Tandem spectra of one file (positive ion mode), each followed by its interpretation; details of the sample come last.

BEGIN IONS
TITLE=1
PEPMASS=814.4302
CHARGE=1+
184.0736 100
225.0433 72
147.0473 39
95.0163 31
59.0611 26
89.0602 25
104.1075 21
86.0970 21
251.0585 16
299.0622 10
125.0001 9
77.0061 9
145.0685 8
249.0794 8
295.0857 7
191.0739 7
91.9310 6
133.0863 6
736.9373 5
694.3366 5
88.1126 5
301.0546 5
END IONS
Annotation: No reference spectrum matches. No confident formula. Low-mass fragments fit 104.1075 C5H14NO+, 89.0602 C4H9O2+, 86.0970 C5H12N+, 59.0611 C2H7N2+. Possible markers: 104.1075 (choline), 89.0602 (polyethylene glycol unit). Eluted at 159 s.

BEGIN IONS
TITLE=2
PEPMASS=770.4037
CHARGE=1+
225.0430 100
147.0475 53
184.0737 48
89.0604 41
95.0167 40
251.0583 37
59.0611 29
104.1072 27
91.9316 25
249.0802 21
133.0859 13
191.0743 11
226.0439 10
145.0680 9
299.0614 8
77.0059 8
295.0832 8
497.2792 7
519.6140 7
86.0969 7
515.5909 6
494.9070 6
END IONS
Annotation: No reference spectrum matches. No confident formula. Low-mass fragments fit 104.1072 C5H14NO+, 89.0604 C4H9O2+, 86.0969 C5H12N+, 59.0611 C2H7N2+. Possible markers: 104.1072 (choline), 89.0604 (polyethylene glycol unit). Eluted at 160 s.

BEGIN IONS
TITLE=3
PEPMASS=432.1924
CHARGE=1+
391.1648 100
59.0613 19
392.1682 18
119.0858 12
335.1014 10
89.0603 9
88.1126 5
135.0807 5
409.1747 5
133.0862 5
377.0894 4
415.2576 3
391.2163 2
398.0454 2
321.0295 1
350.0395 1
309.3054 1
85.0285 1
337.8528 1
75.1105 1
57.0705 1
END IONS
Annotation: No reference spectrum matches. Candidate ion formulas, none certain: C25H26N3O4+ (57% of fragment height). Low-mass fragments fit 119.0858 C9H11+, 89.0603 C4H9O2+, 88.1126 C5H14N+, 59.0613 C2H7N2+. Eluted at 164 s.

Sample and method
Organism: Homo sapiens
Instrument: Q-Exactive
Preparation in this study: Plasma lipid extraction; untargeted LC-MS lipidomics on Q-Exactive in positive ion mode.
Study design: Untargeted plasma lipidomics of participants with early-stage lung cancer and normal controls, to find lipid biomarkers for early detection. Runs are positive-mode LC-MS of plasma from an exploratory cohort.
Method: positive mode LC-MS, Q-Exactive
Material: plasma
Clinical group: normal control
Dataset: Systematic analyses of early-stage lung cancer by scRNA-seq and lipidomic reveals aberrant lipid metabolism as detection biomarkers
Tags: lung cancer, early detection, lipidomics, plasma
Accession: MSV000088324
